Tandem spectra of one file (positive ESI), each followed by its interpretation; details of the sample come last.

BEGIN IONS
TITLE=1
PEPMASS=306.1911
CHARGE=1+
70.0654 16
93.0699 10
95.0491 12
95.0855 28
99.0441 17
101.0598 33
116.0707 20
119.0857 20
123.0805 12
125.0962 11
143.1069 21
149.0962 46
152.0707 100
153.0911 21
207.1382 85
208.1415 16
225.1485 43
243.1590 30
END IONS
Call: Best ion formula, uncertain: C14H28NO6+. RT 2.4 min.
Annotated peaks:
- 93.0699 C7H9+
- 95.0491 C6H7O+
- 95.0855 C7H11+
- 99.0441 C5H7O2+
- 101.0598 C5H9O2+
- 119.0857 C9H11+
- 123.0805 C8H11O+
- 125.0962 C8H13O+
- 143.1069 C8H15O2+
- 149.0962 C10H13O+
- 152.0707 C8H10NO2+
- 153.0911 C9H13O2+
- 207.1382 C13H19O2+ loss of CH9NO4
- 225.1485 C13H21O3+ loss of CH7NO3
- 243.1590 C13H23O4+ loss of CH5NO2

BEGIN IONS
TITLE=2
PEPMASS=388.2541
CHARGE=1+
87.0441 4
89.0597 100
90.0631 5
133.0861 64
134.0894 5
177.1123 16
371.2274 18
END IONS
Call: [M+NH4]+ of C16H34O9, probably Octaethylene glycol, OCCOCCOCCOCCOCCOCCOCCOCCO. Class: Organooxygen compounds. RT 2.4 min.
Annotated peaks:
- 87.0441 C4H7O2+
- 89.0597 C4H9O2+
- 133.0861 C6H13O3+
- 177.1123 C8H17O4+
- 371.2274 C16H35O9+ loss of NH3
Possible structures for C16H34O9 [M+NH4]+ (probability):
- Octaethylene glycol, OCCOCCOCCOCCOCCOCCOCCOCCO: 0.90
- not listed: 0.10

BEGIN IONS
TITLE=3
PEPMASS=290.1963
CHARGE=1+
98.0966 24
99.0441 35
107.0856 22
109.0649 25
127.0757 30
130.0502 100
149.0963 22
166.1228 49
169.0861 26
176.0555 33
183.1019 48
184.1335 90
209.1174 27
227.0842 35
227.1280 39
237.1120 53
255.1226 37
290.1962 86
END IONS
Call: Best ion formula, uncertain: C14H28NO5+. A better scan would help confirm this. RT 2.4 min.
Annotated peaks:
- 98.0966 C6H12N+
- 99.0441 C5H7O2+
- 107.0856 C8H11+
- 109.0649 C7H9O+
- 127.0757 C7H11O2+
- 130.0502 C5H8NO3+
- 149.0963 C10H13O+
- 176.0555 C6H10NO5+
- 184.1335 C10H18NO2+
- 209.1174 C12H17O3+ loss of C2H11NO2
- 227.1280 C12H19O4+ loss of C2H9NO
- 290.1962 C14H28NO5+ (precursor)

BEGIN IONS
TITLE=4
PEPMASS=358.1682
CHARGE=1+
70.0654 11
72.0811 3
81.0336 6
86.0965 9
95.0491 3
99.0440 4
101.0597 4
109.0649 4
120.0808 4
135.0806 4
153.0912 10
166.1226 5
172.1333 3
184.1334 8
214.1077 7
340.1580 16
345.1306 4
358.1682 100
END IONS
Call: Neutral losses: H2O to 340.1580. Ranked ion formulas (unconfirmed): C17H28NO5S+ (score 0.86, explains 88%). Assuming C17H28NO5S+: assigned ions: 340.1580 C17H26NO4S+, 214.1077 C10H16NO4+, 184.1334 C10H18NO2+, 172.1333 C9H18NO2+, 166.1226 C10H16NO+, 153.0912 C9H13O2+, 135.0806 C9H11O+, 120.0808 C8H10N+, 109.0649 C7H9O+, 101.0597 C5H9O2+, 99.0440 C5H7O2+, 95.0491 C6H7O+, 86.0965 C5H12N+, 81.0336 C5H5O+, 72.0811 C4H10N+, 70.0654 C4H8N+. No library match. RT 2.5 min.

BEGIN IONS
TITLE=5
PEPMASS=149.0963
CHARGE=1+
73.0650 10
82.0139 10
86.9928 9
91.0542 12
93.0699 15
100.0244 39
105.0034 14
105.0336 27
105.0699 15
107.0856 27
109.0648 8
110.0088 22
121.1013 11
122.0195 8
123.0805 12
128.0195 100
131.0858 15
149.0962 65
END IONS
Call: The ion is C10H13O+. RT 2.4 min.

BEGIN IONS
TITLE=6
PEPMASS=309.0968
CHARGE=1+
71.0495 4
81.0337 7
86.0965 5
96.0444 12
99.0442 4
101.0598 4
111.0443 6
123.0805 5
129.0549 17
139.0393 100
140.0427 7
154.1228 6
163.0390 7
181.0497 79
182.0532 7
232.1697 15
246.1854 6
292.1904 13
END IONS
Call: Best ion formula, uncertain: C15H17O7+. RT 2.5 min.
Annotated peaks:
- 71.0495 C4H7O+
- 81.0337 C5H5O+
- 99.0442 C5H7O2+
- 101.0598 C5H9O2+
- 111.0443 C6H7O2+
- 123.0805 C8H11O+
- 129.0549 C6H9O3+
- 139.0393 C7H7O3+
- 163.0390 C9H7O3+
- 181.0497 C9H9O4+

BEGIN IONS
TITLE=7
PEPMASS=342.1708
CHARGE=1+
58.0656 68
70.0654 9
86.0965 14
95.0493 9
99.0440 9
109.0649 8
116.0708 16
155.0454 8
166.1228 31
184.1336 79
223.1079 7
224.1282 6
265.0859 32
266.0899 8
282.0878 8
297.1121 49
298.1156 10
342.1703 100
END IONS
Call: Tentatively COc1ccc2c(c1O)-c1c(OC)c(O)cc3c1C(C2)[N+](C)(C)CC3 or a related isomer (C20H24NO4, [M]+). RT 2.5 min.
Annotated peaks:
- 58.0656 C3H8N+
- 70.0654 C4H8N+
- 86.0965 C5H12N+
- 95.0493 C6H7O+
- 99.0440 C5H7O2+
- 109.0649 C7H9O+
- 116.0708 C5H10NO2+
- 166.1228 C10H16NO+
- 184.1336 C10H18NO2+
- 224.1282 C12H18NO3+
- 265.0859 C17H13O3+ loss of C3H11NO
- 282.0878 C17H14O4+•
- 297.1121 C18H17O4+ loss of C2H7N
- 342.1703 C20H24NO4+ (precursor)
Possible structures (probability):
- Magnoflorine, COc1cc2c3c(c1[O-])-c1c(ccc(OC)c1O)CC3[N+](C)(C)CC2 as [M+H]+: 0.24
- COc1cc2c(cc1O)CC1c3c(cc(O)c(OC)c3-2)CC[N+]1(C)C as [M]+: 0.08
- COc1cc2c3c(c1O)-c1c(ccc(O)c1OC)CC3[N+](C)(C)CC2 as [M]+: 0.07
- COc1cc(O)c2ccc3c(CCN(C)C)cc(O)c(OC)c3c2c1 as [M+H]+: 0.06
- COc1ccc2c(c1O)-c1c(OC)c(O)cc3c1C(C2)[N+](C)(C)CC3 as [M]+: 0.05
- not listed: 0.50

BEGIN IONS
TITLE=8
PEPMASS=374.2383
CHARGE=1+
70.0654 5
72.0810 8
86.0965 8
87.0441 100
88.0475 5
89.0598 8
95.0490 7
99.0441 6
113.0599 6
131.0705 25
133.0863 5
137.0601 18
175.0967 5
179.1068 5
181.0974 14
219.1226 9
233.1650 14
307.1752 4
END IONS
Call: By mass alone: 137.0601 C8H9O2+, 131.0705 C6H11O3+, 113.0599 C6H9O2+, 99.0441 C5H7O2+, 95.0490 C6H7O+, 89.0598 C4H9O2+, 87.0441 C4H7O2+, 86.0965 C5H12N+, 72.0810 C4H10N+, 70.0654 C4H8N+. No confident formula. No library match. RT 2.3 min.

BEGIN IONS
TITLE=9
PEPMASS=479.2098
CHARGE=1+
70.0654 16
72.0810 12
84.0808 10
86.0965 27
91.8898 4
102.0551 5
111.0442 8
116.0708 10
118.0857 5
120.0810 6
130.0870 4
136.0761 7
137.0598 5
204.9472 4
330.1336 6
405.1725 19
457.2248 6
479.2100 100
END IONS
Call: By mass alone: 136.0761 C8H10NO+, 130.0870 C6H12NO2+, 120.0810 C8H10N+, 116.0708 C5H10NO2+, 111.0442 C6H7O2+, 102.0551 C4H8NO2+, 86.0965 C5H12N+, 84.0808 C5H10N+, 72.0810 C4H10N+, 70.0654 C4H8N+. Possible markers: 136.0761 (tyrosine immonium), 120.0810 (phenylalanine immonium), 86.0965 (leucine or isoleucine immonium). No confident formula. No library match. RT 2.4 min.

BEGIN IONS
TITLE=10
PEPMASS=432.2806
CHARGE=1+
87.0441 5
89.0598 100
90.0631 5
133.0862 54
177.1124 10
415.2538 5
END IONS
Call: [M+NH4]+ of C18H38O10, probably Nonaethylene glycol, OCCOCCOCCOCCOCCOCCOCCOCCOCCO. Class: Organooxygen compounds. RT 2.5 min.
Annotated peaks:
- 87.0441 C4H7O2+
- 89.0598 C4H9O2+
- 133.0862 C6H13O3+
- 177.1124 C8H17O4+
- 415.2538 C18H39O10+ loss of NH3
Possible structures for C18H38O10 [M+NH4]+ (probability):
- Nonaethylene glycol, OCCOCCOCCOCCOCCOCCOCCOCCOCCO: 0.87
- not listed: 0.13

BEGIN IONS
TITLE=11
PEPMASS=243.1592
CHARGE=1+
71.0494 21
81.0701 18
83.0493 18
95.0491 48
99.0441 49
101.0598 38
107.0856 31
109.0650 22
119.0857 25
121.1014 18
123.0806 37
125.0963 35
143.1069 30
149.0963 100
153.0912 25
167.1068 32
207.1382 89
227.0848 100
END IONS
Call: Neutral losses: 2 H2O to 207.1382. By mass alone: 143.1069 C8H15O2+, 125.0963 C8H13O+, 123.0806 C8H11O+, 121.1014 C9H13+, 109.0650 C7H9O+, 107.0856 C8H11+, 101.0598 C5H9O2+, 99.0441 C5H7O2+, 95.0491 C6H7O+, 83.0493 C5H7O+, 81.0701 C6H9+, 71.0494 C4H7O+. No confident formula. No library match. RT 2.4 min.

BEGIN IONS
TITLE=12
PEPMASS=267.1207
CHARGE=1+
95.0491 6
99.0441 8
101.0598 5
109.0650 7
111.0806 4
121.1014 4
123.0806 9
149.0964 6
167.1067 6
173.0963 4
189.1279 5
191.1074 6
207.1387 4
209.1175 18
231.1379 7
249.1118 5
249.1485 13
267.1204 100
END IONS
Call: C12H20NaO5+; most likely C12H20O5 as [M+Na]+. No structure assigned. RT 2.3 min.
Annotated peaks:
- 95.0491 C6H7O+
- 99.0441 C5H7O2+
- 101.0598 C5H9O2+
- 109.0650 C7H9O+
- 111.0806 C7H11O+
- 121.1014 C9H13+
- 123.0806 C8H11O+
- 149.0964 C10H13O+
- 167.1067 C10H15O2+
- 173.0963 C12H13O+ loss of H7NaO4
- 191.1074 C12H15O2+ loss of H5NaO3
- 209.1175 C12H17O3+ loss of H3NaO2
- 267.1204 C12H20NaO5+ (precursor)

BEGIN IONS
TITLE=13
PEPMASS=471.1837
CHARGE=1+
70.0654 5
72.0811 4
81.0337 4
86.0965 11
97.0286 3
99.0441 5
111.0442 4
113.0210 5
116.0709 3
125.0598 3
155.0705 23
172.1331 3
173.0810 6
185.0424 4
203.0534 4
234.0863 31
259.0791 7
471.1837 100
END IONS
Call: By mass alone: 155.0705 C8H11O3+, 125.0598 C7H9O2+, 116.0709 C5H10NO2+, 111.0442 C6H7O2+, 99.0441 C5H7O2+, 97.0286 C5H5O2+, 86.0965 C5H12N+, 81.0337 C5H5O+, 72.0811 C4H10N+, 70.0654 C4H8N+. Possible markers: 70.0654 (proline immonium). No confident formula. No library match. RT 2.4 min.

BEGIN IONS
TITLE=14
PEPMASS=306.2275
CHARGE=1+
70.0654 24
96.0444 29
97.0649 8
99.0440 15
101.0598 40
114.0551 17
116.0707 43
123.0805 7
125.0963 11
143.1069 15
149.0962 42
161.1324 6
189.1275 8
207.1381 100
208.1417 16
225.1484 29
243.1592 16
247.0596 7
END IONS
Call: Best ion formula, uncertain: C15H32NO5+. A better scan would help confirm this. RT 2.4 min.
Annotated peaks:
- 97.0649 C6H9O+
- 99.0440 C5H7O2+
- 101.0598 C5H9O2+
- 123.0805 C8H11O+
- 125.0963 C8H13O+
- 143.1069 C8H15O2+
- 149.0962 C10H13O+
- 161.1324 C12H17+
- 189.1275 C13H17O+
- 207.1381 C13H19O2+ loss of C2H13NO3
- 225.1484 C13H21O3+ loss of C2H11NO2
- 243.1592 C13H23O4+ loss of C2H9NO

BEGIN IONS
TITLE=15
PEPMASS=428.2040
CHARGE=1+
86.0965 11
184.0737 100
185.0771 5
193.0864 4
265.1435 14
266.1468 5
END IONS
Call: A weak lead: LPC 9:1;O2, C17H34NO9P, [M+H]+. RT 2.5 min.
Annotated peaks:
- 86.0965 C5H12N+
- 184.0737 C5H15NO4P+
- 193.0864 C11H13O3+
- 265.1435 C15H21O4+
